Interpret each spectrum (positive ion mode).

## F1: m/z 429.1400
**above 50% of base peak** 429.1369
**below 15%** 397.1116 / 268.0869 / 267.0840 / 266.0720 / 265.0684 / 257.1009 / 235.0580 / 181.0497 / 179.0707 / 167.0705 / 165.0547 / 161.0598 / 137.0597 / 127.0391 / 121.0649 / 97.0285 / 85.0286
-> Ion formula probably C19H25O11+. RT 130 s.

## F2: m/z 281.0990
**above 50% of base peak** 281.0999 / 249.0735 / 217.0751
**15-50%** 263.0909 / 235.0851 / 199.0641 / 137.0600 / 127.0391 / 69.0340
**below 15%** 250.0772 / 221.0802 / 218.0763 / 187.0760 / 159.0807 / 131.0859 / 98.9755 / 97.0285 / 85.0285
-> Losses from the precursor: CH4O to 249.0735. Low-mass fragments fit 131.0859 C10H11+, 85.0285 C4H5O2+, 69.0340 C4H5O+. RT 140 s.

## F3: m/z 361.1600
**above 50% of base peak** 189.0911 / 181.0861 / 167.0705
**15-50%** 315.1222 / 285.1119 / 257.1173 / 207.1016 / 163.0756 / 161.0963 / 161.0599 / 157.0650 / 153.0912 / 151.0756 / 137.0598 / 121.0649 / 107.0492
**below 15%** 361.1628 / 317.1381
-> Reads as calcium adduct ion (CaC15H31NO4S+). Confidence 0.52. RT 137 s.

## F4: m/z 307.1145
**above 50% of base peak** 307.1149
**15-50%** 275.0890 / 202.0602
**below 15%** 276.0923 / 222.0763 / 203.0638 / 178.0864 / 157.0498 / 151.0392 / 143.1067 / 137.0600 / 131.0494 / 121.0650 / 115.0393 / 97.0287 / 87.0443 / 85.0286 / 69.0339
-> Likely formula C14H20O6 ([M+Na]+, ion C14H20NaO6+). Confidence 0.80. RT 127 s.
Peaks:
307.1149 precursor
275.0890 C13H16NaO5+ (loss of CH4O)
202.0602 C10H11NaO3+•
157.0498 C7H9O4+
151.0392 C8H7O3+
143.1067 C8H15O2+
137.0600 C8H9O2+
131.0494 C9H7O+
121.0650 C8H9O+
115.0393 C5H7O3+
97.0287 C5H5O2+
87.0443 C4H7O2+
85.0286 C4H5O2+
69.0339 C4H5O+

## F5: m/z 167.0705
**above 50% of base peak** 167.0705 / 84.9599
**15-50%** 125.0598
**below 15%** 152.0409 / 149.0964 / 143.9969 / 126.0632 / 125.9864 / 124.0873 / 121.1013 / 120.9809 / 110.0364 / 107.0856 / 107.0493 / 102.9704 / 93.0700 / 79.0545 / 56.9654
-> The ion is C9H11O3+. RT 140 s.

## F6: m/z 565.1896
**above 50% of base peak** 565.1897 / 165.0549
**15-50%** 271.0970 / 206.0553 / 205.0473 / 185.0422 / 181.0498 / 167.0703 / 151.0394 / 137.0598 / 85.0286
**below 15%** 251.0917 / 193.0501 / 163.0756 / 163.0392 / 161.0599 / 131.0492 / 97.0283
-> Low-mass fragments fit 85.0286 C4H5O2+. Ranked ion formulas (unconfirmed): C25H34NaO13+ (score 0.35, explains 100%). RT 128 s.

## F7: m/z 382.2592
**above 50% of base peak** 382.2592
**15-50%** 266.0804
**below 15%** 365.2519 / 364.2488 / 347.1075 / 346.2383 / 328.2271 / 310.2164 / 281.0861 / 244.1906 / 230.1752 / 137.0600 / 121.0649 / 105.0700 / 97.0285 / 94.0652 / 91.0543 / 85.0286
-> Ion formula probably C21H36NO5+. Confidence 0.85. RT 133 s.
Peaks:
382.2592 precursor
364.2488 C21H34NO4+ (loss of H2O)
346.2383 C21H32NO3+ (loss of 2 H2O)
328.2271 C21H30NO2+ (loss of 3 H2O)
310.2164 C21H28NO+ (loss of H8O4)
244.1906 C13H26NO3+
230.1752 C12H24NO3+
137.0600 C8H9O2+
121.0649 C8H9O+
105.0700 C8H9+
97.0285 C5H5O2+
94.0652 C6H8N+
91.0543 C7H7+
85.0286 C4H5O2+

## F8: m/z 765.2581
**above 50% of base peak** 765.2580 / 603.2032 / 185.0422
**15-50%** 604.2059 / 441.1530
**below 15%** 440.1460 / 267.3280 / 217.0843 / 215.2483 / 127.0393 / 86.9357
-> [M+Na]+ of C34H46O18; probably Eleutheroside E, COc1cc(C2OCC3C(c4cc(OC)c(OC5OC(CO)C(O)C(O)C5O)c(OC)c4)OCC23)cc(OC)c1OC1OC(CO)C(O)C(O)C1O or a near isomer. Confidence 0.74. RT 138 s.
Candidates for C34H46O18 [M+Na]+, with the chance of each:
Eleutheroside E, COc1cc(C2OCC3C(c4cc(OC)c(OC5OC(CO)C(O)C(O)C5O)c(OC)c4)OCC23)cc(OC)c1OC1OC(CO)C(O)C(O)C1O, p=74%
other, p=26%
Peaks:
765.2580 precursor
603.2032 C28H36NaO13+
441.1530 C22H26NaO8+
217.0843 C11H14NaO3+
185.0422 C6H10NaO5+
127.0393 C6H7O3+

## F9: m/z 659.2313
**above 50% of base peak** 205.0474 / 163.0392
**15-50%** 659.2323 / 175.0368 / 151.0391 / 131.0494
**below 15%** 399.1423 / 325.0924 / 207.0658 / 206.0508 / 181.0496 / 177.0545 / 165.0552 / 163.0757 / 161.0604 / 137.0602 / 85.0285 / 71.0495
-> Low-mass fragments fit 85.0285 C4H5O2+, 71.0495 C4H7O+. Ranked ion formulas (unconfirmed): C31H40NaO14+ (score 0.10, explains 96%). RT 128 s.

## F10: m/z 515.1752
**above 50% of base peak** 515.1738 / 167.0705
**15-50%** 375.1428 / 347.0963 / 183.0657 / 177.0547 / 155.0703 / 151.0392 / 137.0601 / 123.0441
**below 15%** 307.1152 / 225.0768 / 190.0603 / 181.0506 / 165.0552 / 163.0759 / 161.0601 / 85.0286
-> Ion formula probably C23H31O13+. Confidence 0.85. RT 126 s.
Peaks:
515.1738 precursor
375.1428 C20H23O7+
347.0963 C14H19O10+
225.0768 C11H13O5+
183.0657 C9H11O4+
181.0506 C9H9O4+
177.0547 C10H9O3+
167.0705 C9H11O3+
165.0552 C9H9O3+
163.0759 C10H11O2+
161.0601 C10H9O2+
155.0703 C8H11O3+
151.0392 C8H7O3+
137.0601 C8H9O2+
123.0441 C7H7O2+
85.0286 C4H5O2+

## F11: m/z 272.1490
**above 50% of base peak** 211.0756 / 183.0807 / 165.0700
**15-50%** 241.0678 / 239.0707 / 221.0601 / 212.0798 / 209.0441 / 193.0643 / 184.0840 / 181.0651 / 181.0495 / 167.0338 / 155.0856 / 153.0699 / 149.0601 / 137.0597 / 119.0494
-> Not annotated. RT 131 s.

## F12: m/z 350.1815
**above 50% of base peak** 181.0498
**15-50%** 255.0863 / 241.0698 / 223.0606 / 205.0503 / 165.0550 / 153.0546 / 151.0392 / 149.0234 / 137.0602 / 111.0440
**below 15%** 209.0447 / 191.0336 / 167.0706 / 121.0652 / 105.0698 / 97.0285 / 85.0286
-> Low-mass fragments fit 121.0652 C8H9O+, 105.0698 C8H9+, 85.0286 C4H5O2+. RT 129 s.

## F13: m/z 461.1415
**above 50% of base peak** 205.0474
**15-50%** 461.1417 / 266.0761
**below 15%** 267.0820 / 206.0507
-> Likely formula C21H26O10 ([M+Na]+, ion C21H26NaO10+). Confidence 0.87. RT 127 s.
Candidates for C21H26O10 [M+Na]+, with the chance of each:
COc1cc(C(=O)C(CO)Oc2c(OC)cc(C(O)C(O)CO)cc2OC)ccc1O (in silico), p=23%
other, p=77%
Peaks:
461.1417 precursor
266.0761 C11H15NaO6+•
205.0474 C9H10NaO4+

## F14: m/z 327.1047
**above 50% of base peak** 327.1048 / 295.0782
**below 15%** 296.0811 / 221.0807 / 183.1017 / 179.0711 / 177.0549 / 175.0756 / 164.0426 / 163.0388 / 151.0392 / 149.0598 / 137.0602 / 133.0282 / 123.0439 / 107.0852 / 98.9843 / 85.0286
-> Losses from the precursor: CH4O to 295.0782. Ranked ion formulas (unconfirmed): C13H20NaO8+ (score 0.29, explains 90%). RT 127 s.

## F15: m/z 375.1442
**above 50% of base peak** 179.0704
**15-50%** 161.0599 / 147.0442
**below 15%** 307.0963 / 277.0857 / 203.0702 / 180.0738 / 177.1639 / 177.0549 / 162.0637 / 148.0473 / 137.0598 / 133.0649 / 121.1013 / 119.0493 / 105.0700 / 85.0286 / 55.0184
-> Likely formula C20H22O7 ([M+H]+, ion C20H23O7+). Confidence 0.76. RT 133 s.
Candidates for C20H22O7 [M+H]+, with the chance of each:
Erythro-Guaiacylglycerol-beta-coniferyl aldehyde ether, COc1cc(C(O)C(CO)Oc2ccc(C=CC=O)cc2OC)ccc1O, p=21%
COc1cc(C(O)C(O)COc2ccc(C=CC=O)cc2OC)ccc1O, p=12%
other, p=67%
Peaks:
179.0704 C10H11O3+
161.0599 C10H9O2+
147.0442 C9H7O2+
137.0598 C8H9O2+
133.0649 C9H9O+
119.0493 C8H7O+
55.0184 C3H3O+

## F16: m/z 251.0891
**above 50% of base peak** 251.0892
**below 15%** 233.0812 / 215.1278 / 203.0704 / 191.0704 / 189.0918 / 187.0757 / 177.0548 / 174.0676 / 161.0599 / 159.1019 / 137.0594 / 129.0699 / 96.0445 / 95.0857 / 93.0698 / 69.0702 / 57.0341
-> The ion is C11H16NaO5+. Another ion of the same compound would help confirm this. RT 139 s.

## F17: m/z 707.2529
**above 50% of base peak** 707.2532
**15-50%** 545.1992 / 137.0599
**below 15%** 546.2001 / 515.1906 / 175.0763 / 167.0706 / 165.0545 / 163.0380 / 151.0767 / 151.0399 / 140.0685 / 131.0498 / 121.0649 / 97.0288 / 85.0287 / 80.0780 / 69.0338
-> [M+Na]+ of C32H44O16; a weak lead is Clemastanin B, COc1cc(CC2COC(c3ccc(OC4OC(CO)C(O)C(O)C4O)c(OC)c3)C2CO)ccc1OC1OC(CO)C(O)C(O)C1O or something close to it. Confidence 0.58. RT 134 s.
Peaks:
707.2532 precursor
545.1992 C26H34NaO11+
175.0763 C11H11O2+
167.0706 C9H11O3+
165.0545 C9H9O3+
151.0399 C8H7O3+
137.0599 C8H9O2+
131.0498 C9H7O+
121.0649 C8H9O+
97.0288 C5H5O2+
85.0287 C4H5O2+
69.0338 C4H5O+

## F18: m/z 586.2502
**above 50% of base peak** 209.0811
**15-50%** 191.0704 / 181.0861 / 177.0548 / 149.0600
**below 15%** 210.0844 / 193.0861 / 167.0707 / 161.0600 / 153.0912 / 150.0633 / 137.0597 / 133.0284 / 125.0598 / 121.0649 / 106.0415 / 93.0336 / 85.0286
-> [M+NH4]+ of C27H36O13; a weak lead is Citrusin B, COc1cc(C(O)C(CO)Oc2c(OC)cc(C=CCO)cc2OC)ccc1OC1OC(CO)C(O)C(O)C1O or something close to it. Confidence 0.52. RT 137 s.
Candidates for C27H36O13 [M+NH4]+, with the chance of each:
Citrusin B, COc1cc(C(O)C(CO)Oc2c(OC)cc(C=CCO)cc2OC)ccc1OC1OC(CO)C(O)C(O)C1O, p=30%
Guaiacylglycerol beta-sinapyl ether 7-O-glucoside, COc1cc(C(OC2OC(CO)C(O)C(O)C2O)C(CO)Oc2c(OC)cc(C=CCO)cc2OC)ccc1O, p=11%
COc1cc(C(O)C(CO)Oc2c(OC)cc(C=CCOC3OC(CO)C(O)C(O)C3O)cc2OC)ccc1O, p=3%
other, p=56%
Peaks:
209.0811 C11H13O4+
193.0861 C11H13O3+
191.0704 C11H11O3+
181.0861 C10H13O3+
177.0548 C10H9O3+
161.0600 C10H9O2+
153.0912 C9H13O2+
149.0600 C9H9O2+
125.0598 C7H9O2+
121.0649 C8H9O+
93.0336 C6H5O+

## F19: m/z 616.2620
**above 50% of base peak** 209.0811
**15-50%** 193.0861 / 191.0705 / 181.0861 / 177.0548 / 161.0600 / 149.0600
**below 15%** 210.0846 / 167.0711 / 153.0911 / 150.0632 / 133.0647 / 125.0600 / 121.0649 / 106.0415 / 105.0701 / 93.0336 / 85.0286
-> [M+NH4]+ of C28H38O14; a weak lead is COc1cc(C=CCO)cc(OC)c1OC(CO)C(O)c1cc(OC)c(OC2OC(CO)C(O)C(O)C2O)c(OC)c1 or something close to it. Class: Lignan glycosides. Confidence 0.52. RT 139 s.
Candidates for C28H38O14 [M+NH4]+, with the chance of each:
COc1cc(C=CCO)cc(OC)c1OC(CO)C(O)c1cc(OC)c(OC2OC(CO)C(O)C(O)C2O)c(OC)c1, p=11%
COc1cc(C(O)C(COC2OC(CO)C(O)C(O)C2O)Oc2c(OC)cc(C=CCO)cc2OC)cc(OC)c1O, p=9%
COc1cc(C(O)C(CO)Oc2c(OC)cc(C=CCOC3OC(CO)C(O)C(O)C3O)cc2OC)cc(OC)c1O, p=4%
COc1cc(C(O)C(COC2C(O)OC(CO)C(O)C2O)Oc2c(OC)cc(C=CCO)cc2OC)cc(OC)c1O, p=3%
other, p=73%
Peaks:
209.0811 C11H13O4+
193.0861 C11H13O3+
191.0705 C11H11O3+
181.0861 C10H13O3+
177.0548 C10H9O3+
161.0600 C10H9O2+
153.0911 C9H13O2+
149.0600 C9H9O2+
133.0647 C9H9O+
125.0600 C7H9O2+
121.0649 C8H9O+
93.0336 C6H5O+

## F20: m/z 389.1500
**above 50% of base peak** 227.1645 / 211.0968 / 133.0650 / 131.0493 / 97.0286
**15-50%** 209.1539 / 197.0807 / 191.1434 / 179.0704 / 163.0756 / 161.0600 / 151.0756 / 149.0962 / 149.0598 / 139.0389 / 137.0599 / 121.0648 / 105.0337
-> Ranked ion formulas (unconfirmed): C23H21N2O4+ (score 0.42, explains 94%); C22H26ClO4+ (score 0.11, explains 100%). RT 127 s.

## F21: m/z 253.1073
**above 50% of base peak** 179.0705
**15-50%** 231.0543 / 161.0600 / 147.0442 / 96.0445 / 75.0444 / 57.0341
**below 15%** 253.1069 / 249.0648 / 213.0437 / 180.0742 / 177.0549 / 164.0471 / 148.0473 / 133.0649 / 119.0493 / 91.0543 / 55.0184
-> Likely formula C13H16O5 ([M+H]+, ion C13H17O5+). Confidence 0.87. RT 136 s.
Peaks:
253.1069 precursor
179.0705 C10H11O3+ (loss of C3H6O2)
177.0549 C10H9O3+ (loss of C3H8O2)
164.0471 C9H8O3+•
161.0600 C10H9O2+ (loss of C3H8O3)
147.0442 C9H7O2+
133.0649 C9H9O+
119.0493 C8H7O+
91.0543 C7H7+
75.0444 C3H7O2+
57.0341 C3H5O+
55.0184 C3H3O+

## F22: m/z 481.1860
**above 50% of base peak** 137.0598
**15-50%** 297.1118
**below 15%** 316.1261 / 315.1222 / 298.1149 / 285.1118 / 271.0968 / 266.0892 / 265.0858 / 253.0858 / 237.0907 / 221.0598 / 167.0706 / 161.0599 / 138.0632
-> Ion formula probably C27H29O8+. Confidence 0.86. RT 132 s.
Peaks:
315.1222 C18H19O5+
297.1118 C18H17O4+
285.1118 C17H17O4+
265.0858 C17H13O3+
137.0598 C8H9O2+

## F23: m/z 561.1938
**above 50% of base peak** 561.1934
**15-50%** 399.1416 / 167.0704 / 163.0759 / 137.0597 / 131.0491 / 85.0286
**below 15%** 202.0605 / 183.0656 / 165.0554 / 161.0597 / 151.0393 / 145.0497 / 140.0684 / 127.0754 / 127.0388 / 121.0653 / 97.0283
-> Ion formula probably C26H34NaO12+. Confidence 0.86. RT 129 s.
Peaks:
561.1934 precursor
399.1416 C20H24NaO7+
202.0605 C10H11NaO3+•
183.0656 C9H11O4+
167.0704 C9H11O3+
165.0554 C9H9O3+
163.0759 C10H11O2+
161.0597 C10H9O2+
151.0393 C8H7O3+
145.0497 C6H9O4+
137.0597 C8H9O2+
131.0491 C9H7O+
127.0754 C7H11O2+
127.0388 C6H7O3+
121.0653 C8H9O+
97.0283 C5H5O2+
85.0286 C4H5O2+

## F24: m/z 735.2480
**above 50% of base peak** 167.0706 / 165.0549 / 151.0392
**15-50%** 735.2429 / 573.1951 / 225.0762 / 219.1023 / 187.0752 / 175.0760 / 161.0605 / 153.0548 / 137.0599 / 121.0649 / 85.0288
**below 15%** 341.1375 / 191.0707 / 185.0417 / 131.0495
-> [M+Na]+ of C33H44O17; probably Medioresinol Di-O-, COc1cc(C2OCC3C(c4cc(OC)c(OC5OC(CO)C(O)C(O)C5O)c(OC)c4)OCC23)ccc1OC1OC(CO)C(O)C(O)C1O or a near isomer. Confidence 0.73. RT 135 s.
Candidates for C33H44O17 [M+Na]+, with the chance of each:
Medioresinol Di-O-, COc1cc(C2OCC3C(c4cc(OC)c(OC5OC(CO)C(O)C(O)C5O)c(OC)c4)OCC23)ccc1OC1OC(CO)C(O)C(O)C1O, p=15%
COc1ccc(C2OCC3C(c4cc(OC)c(OC5OC(CO)C(O)C(O)C5O)c(OC)c4)OCC23)cc1OC1OC(CO)C(O)C(O)C1O, p=3%
other, p=82%
Peaks:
735.2429 precursor
573.1951 C27H34NaO12+
225.0762 C11H13O5+
219.1023 C13H15O3+
191.0707 C11H11O3+
187.0752 C12H11O2+
185.0417 C6H10NaO5+
175.0760 C11H11O2+
167.0706 C9H11O3+
165.0549 C9H9O3+
161.0605 C10H9O2+
153.0548 C8H9O3+
151.0392 C8H7O3+
137.0599 C8H9O2+
131.0495 C9H7O+
121.0649 C8H9O+
85.0288 C4H5O2+

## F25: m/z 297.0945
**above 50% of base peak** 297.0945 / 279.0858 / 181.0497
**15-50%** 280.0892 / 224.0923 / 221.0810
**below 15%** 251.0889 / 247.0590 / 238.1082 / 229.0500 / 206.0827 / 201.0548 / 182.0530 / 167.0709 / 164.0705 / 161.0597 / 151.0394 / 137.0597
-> Ion formula probably C12H18NaO7+. Another ion of the same compound would help confirm this. Confidence 0.72. RT 129 s.
Peaks:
297.0945 precursor
279.0858 C12H16NaO6+ (loss of H2O)
251.0889 C11H16NaO5+ (loss of CH2O2)
221.0810 C12H13O4+ (loss of H5NaO3)
201.0548 C12H9O3+ (loss of H9NaO4)
181.0497 C9H9O4+
167.0709 C9H11O3+
161.0597 C10H9O2+
151.0394 C8H7O3+
137.0597 C8H9O2+

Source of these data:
MS platform: Q Exactive
Study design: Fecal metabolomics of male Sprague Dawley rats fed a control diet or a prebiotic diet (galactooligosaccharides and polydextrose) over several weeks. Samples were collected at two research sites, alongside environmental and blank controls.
Sample: run type: medium control; material: bedding
Dataset: ONR RatStudy
Keywords: Sleep Deprivation
